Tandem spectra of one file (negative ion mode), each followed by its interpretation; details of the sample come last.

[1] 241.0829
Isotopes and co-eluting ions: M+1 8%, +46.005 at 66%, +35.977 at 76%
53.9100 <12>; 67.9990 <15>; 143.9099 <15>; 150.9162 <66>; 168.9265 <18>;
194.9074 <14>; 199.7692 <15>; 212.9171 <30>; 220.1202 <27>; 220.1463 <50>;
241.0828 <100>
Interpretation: Likely inorganic or metal-containing ion. A better scan would help confirm this. (p = 0.78). tR 2.8 min. Collision energy 40.

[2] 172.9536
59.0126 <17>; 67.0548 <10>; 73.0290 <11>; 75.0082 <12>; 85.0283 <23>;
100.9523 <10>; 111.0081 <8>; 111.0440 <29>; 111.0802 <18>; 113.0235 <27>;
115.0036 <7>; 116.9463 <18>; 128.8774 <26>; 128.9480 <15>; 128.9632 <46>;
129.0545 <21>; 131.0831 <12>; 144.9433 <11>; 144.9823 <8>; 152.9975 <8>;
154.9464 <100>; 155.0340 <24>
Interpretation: Precursor loses CO2 to 128.9632. The spectrum may be mixed. tR 2.8 min. Collision energy 40.

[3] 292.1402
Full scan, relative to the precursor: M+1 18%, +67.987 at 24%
130.0862 <100> (C6H12NO2-); 139.0009 <22>; 217.9479 <19>; 247.9974 <20>
Interpretation: C12H22NO7-; most likely C12H23NO7 as [M-H]-. No structure assigned. (p = 0.77). tR 2.8 min. Collision energy 40.
Possible structures for C12H23NO7 [M-H]- (probability): 16% CC(C)CC(N)C(=O)OC1C(O)C(O)OC(CO)C1O; 6% CC(C)CC(N)C(=O)OCC1OC(O)C(O)C(O)C1O; 5% CCC(C)C(N)C(=O)OC1C(O)C(O)OC(CO)C1O; 73% none of these

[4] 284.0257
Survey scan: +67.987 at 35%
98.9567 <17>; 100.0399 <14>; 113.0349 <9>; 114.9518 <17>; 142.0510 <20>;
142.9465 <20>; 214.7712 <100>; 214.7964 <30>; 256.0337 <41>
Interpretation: Likely inorganic or metal-containing ion. (p = 0.65). tR 2.8 min. Collision energy 40.

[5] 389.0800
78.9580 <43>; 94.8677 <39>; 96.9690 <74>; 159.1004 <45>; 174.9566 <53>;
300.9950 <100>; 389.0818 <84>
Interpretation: Likely inorganic or metal-containing ion. (p = 0.80) The spectrum may be mixed. tR 2.8 min. Collision energy 40.

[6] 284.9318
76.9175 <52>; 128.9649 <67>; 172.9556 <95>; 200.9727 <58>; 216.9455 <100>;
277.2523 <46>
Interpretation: Likely inorganic or metal-containing ion. (p = 0.65) The spectrum may be mixed. tR 2.8 min. Collision energy 40.

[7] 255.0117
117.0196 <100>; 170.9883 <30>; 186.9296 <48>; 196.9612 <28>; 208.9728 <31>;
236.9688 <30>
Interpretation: Likely inorganic or metal-containing ion. (p = 0.65) The spectrum may be mixed. tR 2.8 min. Collision energy 40.

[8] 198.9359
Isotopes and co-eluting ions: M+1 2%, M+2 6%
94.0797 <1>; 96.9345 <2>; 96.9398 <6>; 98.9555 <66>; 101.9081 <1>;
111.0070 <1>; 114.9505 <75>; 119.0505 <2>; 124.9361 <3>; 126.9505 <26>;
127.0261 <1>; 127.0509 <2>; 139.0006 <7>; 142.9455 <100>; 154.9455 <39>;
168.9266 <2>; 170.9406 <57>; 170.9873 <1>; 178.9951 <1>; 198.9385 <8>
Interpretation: Likely inorganic or metal-containing ion. (p = 0.80). tR 2.8 min. Collision energy 40.

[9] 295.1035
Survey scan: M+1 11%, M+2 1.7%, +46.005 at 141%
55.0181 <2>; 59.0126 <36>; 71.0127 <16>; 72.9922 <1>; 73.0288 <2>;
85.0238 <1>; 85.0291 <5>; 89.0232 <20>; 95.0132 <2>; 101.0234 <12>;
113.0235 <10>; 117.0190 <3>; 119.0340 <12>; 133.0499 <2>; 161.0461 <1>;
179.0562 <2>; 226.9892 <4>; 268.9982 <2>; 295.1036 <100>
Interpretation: Not annotated. tR 2.8 min. Collision energy 40.

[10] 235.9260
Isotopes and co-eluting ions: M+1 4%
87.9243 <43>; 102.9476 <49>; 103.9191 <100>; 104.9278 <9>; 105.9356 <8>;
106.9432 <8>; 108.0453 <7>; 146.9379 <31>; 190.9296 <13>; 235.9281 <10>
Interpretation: Likely inorganic or metal-containing ion. (p = 0.80). tR 2.8 min. Collision energy 40.

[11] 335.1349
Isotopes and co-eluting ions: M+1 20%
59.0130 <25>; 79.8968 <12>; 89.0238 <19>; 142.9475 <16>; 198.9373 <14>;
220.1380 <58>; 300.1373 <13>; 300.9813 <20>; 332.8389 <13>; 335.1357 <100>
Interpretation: Unassigned. tR 2.8 min. Collision energy 40.

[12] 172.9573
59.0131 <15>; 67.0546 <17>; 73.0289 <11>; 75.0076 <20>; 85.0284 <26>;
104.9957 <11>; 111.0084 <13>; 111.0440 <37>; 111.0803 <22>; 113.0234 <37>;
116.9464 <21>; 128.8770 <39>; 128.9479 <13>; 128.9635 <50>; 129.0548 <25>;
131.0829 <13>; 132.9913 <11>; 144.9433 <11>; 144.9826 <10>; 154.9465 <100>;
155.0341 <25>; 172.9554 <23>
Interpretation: Precursor loses H2O to 154.9465. The spectrum may be mixed. tR 2.8 min. Collision energy 40.

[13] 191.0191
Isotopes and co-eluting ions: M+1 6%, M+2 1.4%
57.0334 <4> (C3H5O-); 58.9577 <6>; 67.0178 <2>; 85.0283 <22> (C4H5O2-); 87.0076 <37> (C3H3O3-);
87.9241 <10>; 101.0231 <1>; 102.9476 <83>; 103.9190 <3>; 111.0076 <100> (C5H3O3-);
129.0182 <7> (C5H5O4-); 130.9977 <2>; 134.9141 <2>; 146.8986 <4>; 146.9377 <37>;
162.8929 <4>; 162.9472 <2>; 164.9635 <1>; 170.9872 <2>; 173.0080 <3>;
176.0112 <1>; 191.0189 <28> (precursor)
Interpretation: Likely Citric acid, O=C(O)CC(O)(CC(=O)O)C(=O)O (C6H8O7, [M-H]-). Likely class: Carboxylic acids and derivatives. (p = 0.76). tR 2.8 min. Collision energy 40.
Possible structures for C6H8O7 [M-H]- (probability): 76% Citric acid, O=C(O)CC(O)(CC(=O)O)C(=O)O; 24% none of these

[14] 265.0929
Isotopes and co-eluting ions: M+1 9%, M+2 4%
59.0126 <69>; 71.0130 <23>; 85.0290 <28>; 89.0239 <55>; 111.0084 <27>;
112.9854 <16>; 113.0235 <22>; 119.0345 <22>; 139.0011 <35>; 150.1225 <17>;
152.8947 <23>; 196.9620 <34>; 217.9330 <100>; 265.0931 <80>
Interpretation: Precursor loses C6H10O4 to 119.0345, C6H12O6 to 85.0290. tR 2.8 min. Collision energy 40.

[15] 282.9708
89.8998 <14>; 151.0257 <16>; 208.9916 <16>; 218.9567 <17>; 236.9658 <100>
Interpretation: Likely inorganic or metal-containing ion. (p = 0.80) The spectrum may be mixed. tR 2.8 min. Collision energy 40.

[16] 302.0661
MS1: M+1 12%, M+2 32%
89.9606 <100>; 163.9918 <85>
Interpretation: Best ion formula, uncertain: C10H13ClN5O4-. Another ion of the same compound would help confirm this. tR 2.8 min. Collision energy 40.

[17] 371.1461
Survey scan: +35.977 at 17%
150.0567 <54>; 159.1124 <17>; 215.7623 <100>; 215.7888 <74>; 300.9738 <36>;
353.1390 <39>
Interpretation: Best ion formula, uncertain: C16H23N2O8-. A better scan would help confirm this. Much of the strong signal is not assigned to this ion. tR 2.9 min. Collision energy 40.

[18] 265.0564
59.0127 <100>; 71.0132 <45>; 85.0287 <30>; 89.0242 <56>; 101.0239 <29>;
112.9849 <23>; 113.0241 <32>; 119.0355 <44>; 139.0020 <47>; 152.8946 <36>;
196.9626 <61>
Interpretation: Precursor loses C6H8O6 to 89.0242. The spectrum may be mixed. tR 2.9 min. Collision energy 40.

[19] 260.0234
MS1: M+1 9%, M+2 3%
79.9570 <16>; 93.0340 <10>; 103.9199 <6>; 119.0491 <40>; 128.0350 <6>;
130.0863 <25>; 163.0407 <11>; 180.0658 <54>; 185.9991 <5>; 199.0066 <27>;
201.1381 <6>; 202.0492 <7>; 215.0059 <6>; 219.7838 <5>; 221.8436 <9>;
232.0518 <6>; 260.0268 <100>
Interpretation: Formula candidates: C9H10NO6S-, score 0.94. Top candidate: [M-H]- of C9H11NO6S. If C9H10NO6S-: main product ions: 199.0066 C8H7O4S-, 180.0658 C9H10NO3-, 128.0350 C5H6NO3-, 119.0491 C8H7O-, 93.0340 C6H5O-. Precursor loses SO3 to 180.0658. tR 2.9 min. Collision energy 40.

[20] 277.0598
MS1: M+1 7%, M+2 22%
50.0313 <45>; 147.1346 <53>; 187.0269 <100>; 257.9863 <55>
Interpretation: Best ion formula, uncertain: C7H17O9S-. Much of the strong signal is not assigned to this ion. tR 2.9 min. Collision energy 40.

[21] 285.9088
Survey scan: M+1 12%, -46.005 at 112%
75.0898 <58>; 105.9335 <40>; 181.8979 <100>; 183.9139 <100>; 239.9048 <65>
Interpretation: Likely inorganic or metal-containing ion. (p = 0.65). tR 2.9 min. Collision energy 40.

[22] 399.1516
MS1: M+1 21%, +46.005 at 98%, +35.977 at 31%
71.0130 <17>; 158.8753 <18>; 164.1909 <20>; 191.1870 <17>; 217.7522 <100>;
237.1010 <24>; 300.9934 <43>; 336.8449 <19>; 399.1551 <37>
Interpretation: Best ion formula, uncertain: C15H27O12-. A better scan would help confirm this. Much of the strong signal is not assigned to this ion. tR 2.9 min. Collision energy 40.

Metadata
Organism: Triticum aestivum
Acquired on: Thermo Q Exactive HF-X Orbitrap
Strain: Zhoumai 22
Method: negative polarity, C18
Extract: 80% methanol
Material: grain
Sample: chromatography: Reversed phase; Thermo Hypersil GOLD C18 (100 x 2.1mm, 1.9um); sample source: wheat grains
Study: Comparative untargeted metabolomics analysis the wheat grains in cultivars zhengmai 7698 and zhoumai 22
